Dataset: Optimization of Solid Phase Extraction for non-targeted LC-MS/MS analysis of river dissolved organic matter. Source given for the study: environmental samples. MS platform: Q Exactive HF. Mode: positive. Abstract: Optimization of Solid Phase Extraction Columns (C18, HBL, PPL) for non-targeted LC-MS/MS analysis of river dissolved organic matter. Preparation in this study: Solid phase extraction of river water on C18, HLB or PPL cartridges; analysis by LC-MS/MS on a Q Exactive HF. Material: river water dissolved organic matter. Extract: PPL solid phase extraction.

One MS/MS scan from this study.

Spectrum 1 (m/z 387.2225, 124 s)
{303.3211 | 40 / 163.0963 | 108 = C7H15O4+ / 145.0856 | 102 = C7H13O3+ / 133.0865 | 58 = C6H13O3+ / 119.0703 | 127 = C5H11O3+ / 107.0707 | 59 = C4H11O3+ / 101.0600 | 1000 = C5H9O2+ / 99.0441 | 81 = C5H7O2+ / 89.0602 | 403 = C4H9O2+ / 87.0443 | 55 = C4H7O2+ / 75.0445 | 81 = C3H7O2+ / 74.0968 | 102 / 59.0497 | 151 = C3H7O+ / 57.0342 | 572 = C3H5O+}
Annotation?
Best ion formula, uncertain: C16H35O10+.
